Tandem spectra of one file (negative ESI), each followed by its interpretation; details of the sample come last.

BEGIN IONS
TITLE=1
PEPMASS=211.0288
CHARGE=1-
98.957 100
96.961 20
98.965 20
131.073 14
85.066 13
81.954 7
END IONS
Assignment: Likely inorganic or metal-containing ion. Confidence 0.80. Observed at 2.3 min. CE 53.

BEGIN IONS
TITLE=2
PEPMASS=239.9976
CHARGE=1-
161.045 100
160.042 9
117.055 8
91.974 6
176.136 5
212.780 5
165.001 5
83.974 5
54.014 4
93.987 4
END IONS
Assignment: Ion formula C9H6NO5S-; adduct and structure open. A better scan would help confirm this. Some main peaks are unassigned, so the spectrum may be mixed. Observed at 3.0 min. CE 53.

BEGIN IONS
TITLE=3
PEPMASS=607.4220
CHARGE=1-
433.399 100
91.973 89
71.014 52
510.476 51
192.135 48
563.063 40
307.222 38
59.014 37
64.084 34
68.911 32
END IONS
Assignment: Best ion formula, uncertain: C35H59O8-. A better scan would help confirm this. Some main peaks are unassigned, so the spectrum may be mixed. Observed at 2.6 min. CE 53.

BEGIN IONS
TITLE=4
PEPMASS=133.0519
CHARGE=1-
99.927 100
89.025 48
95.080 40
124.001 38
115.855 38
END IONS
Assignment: Best ion formula, uncertain: C6H5N4-. Some main peaks are unassigned, so the spectrum may be mixed. Observed at 2.4 min. CE 53.

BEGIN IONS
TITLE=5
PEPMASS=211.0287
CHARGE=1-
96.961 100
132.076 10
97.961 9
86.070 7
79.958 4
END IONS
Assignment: Likely inorganic or metal-containing ion. Confidence 0.80. Observed at 2.2 min. CE 53.

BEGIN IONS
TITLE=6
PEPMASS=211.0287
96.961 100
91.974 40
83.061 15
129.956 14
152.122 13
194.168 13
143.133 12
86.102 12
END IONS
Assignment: Likely inorganic or metal-containing ion. A better scan would help confirm this. Confidence 0.78. Observed at 2.6 min. CE 53.

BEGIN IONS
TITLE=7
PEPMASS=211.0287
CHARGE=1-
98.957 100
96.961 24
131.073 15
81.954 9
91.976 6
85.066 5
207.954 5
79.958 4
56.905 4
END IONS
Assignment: Likely inorganic or metal-containing ion. Confidence 0.80. Observed at 2.2 min. CE 53.

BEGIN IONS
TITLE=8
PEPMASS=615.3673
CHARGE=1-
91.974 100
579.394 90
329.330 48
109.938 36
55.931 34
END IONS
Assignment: Ion formula C33H56ClO8-; adduct and structure open. This ion alone may not settle the call. Some main peaks are unassigned, so the spectrum may be mixed. Observed at 2.7 min. CE 53.

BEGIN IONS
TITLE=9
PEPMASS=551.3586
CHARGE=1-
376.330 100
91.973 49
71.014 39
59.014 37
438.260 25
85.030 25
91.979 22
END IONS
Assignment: Best ion formula, uncertain: C31H51O8-. A better scan would help confirm this. Some main peaks are unassigned, so the spectrum may be mixed. Observed at 2.7 min. CE 53.

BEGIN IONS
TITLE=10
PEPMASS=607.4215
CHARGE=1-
432.394 100
91.975 61
59.014 47 C2H3O2-
71.014 39 C3H3O2-
85.030 38 C4H5O2-
75.009 30 C2H3O3-
350.931 20
87.009 20 C3H3O3-
321.844 18
99.010 17 C4H3O3-
136.990 17
93.923 16
55.019 14 C3H3O-
68.084 13
END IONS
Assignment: Ion C35H59O8-, likely [M-H]- of C35H60O8; structure open. A better scan would help confirm this. Confidence 0.84. Observed at 2.6 min. CE 53.
Structure candidates for C35H60O8 [M-H]-, most likely first: CCCCCCCCCCCCCCCCCCCCCCCc1cc(O)cc(OC2OC(C(=O)O)C(O)C(O)C2O)c1 (in silico): 15%; something else: 85%

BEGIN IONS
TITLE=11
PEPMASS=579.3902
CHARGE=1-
579.393 100 precursor
403.358 50 C27H47O2- (C6H8O6 lost)
71.014 23 C3H3O2-
59.014 22 C2H3O2-
85.030 18 C4H5O2-
406.077 13
182.155 11
288.728 11
87.009 11 C3H3O3-
68.998 10 C3HO2-
302.795 10
302.757 10
334.826 10
352.084 9
77.888 9
75.009 8 C2H3O3-
END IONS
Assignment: Ion C33H55O8-, likely [M-H]- of C33H56O8; structure open. A better scan would help confirm this. Confidence 0.88. Observed at 3.0 min. CE 53.
Structure candidates for C33H56O8 [M-H]-, most likely first: CCCCCCCCCCCCCCCCCCCCCc1cc(O)cc(OC2OC(C(=O)O)C(O)C(O)C2O)c1 (in silico): 15%; something else: 85%

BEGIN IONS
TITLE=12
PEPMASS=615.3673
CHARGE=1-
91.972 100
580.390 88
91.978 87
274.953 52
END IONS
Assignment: Ion formula C33H56ClO8-; adduct and structure open. This ion alone may not settle the call. Some main peaks are unassigned, so the spectrum may be mixed. Observed at 2.7 min. CE 53.

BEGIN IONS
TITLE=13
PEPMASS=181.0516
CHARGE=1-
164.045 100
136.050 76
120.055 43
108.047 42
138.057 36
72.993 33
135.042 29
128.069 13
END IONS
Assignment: Best ion formula, uncertain: C9H9O4-. Some main peaks are unassigned, so the spectrum may be mixed. Observed at 2.4 min. CE 53.

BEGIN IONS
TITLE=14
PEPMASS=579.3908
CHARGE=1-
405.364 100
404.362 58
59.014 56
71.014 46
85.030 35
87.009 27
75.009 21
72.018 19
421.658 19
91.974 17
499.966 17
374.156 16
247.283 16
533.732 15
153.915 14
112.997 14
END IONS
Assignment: Best ion formula, uncertain: C33H55O8-. A better scan would help confirm this. Some main peaks are unassigned, so the spectrum may be mixed. Observed at 2.7 min. CE 53.

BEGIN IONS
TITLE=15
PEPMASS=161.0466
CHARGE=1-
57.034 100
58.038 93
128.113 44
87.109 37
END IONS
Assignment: Best ion formula, uncertain: C7H5N4O-. Some main peaks are unassigned, so the spectrum may be mixed. Observed at 2.3 min. CE 53.

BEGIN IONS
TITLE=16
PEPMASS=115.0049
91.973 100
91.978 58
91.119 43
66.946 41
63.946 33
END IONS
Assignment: Likely inorganic or metal-containing ion. Confidence 0.65. Observed at 2.7 min. CE 53.

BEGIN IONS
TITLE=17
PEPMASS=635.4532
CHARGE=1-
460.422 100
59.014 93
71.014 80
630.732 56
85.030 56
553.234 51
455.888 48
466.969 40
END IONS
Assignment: Best ion formula, uncertain: C37H63O8-. A better scan would help confirm this. Some main peaks are unassigned, so the spectrum may be mixed. Observed at 2.6 min. CE 53.

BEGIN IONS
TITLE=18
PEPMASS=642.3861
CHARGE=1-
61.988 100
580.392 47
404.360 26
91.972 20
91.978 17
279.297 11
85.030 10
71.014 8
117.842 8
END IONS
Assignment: No formula scored well. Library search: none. Observed at 2.7 min. CE 53.

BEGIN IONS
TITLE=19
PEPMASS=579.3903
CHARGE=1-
579.389 100 precursor
403.358 45 C27H47O2- (C6H8O6 lost)
91.976 33
71.014 29 C3H3O2-
59.014 27 C2H3O2-
85.030 16 C4H5O2-
72.993 11 C2HO3-
397.130 10
369.288 10
270.996 10
300.877 10
305.816 9
175.118 9
57.923 7
END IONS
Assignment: Ion C33H55O8-, likely [M-H]- of C33H56O8; structure open. A better scan would help confirm this. Confidence 0.88. Observed at 2.6 min. CE 53.
Structure candidates for C33H56O8 [M-H]-, most likely first: CCCCCCCCCCCCCCCCCCCCCc1cc(O)cc(OC2OC(C(=O)O)C(O)C(O)C2O)c1 (in silico): 15%; something else: 85%

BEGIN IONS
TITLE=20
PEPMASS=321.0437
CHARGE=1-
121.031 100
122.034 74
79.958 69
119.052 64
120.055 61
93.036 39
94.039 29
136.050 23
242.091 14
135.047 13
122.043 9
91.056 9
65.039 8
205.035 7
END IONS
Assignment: Ion C15H13O6S-, likely [M-H]- of C15H14O6S; structure open. Observed at 1.9 min. CE 53.

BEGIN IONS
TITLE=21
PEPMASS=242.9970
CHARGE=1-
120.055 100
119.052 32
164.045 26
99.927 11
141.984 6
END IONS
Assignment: Ion formula C9H7O6S-; adduct and structure open. A better scan would help confirm this. Some main peaks are unassigned, so the spectrum may be mixed. Observed at 3.0 min. CE 53.

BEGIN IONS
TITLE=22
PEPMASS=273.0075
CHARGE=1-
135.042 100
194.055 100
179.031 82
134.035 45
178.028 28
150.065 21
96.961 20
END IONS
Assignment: Best ion formula, uncertain: C10H9O7S-. Some main peaks are unassigned, so the spectrum may be mixed. Observed at 2.8 min. CE 53.

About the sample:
Species: Rattus norvegicus
Instrument: Thermo Q Exactive Orbitrap
Sample: material: serum; treatment: vehicle (saline); time: 3 weeks treatment; health: chronic social isolation (depression model); chromatography: HILIC; SeQuant ZIC-HILIC (150 x 2.1mm,5um); group: Chronic social isolation
Title: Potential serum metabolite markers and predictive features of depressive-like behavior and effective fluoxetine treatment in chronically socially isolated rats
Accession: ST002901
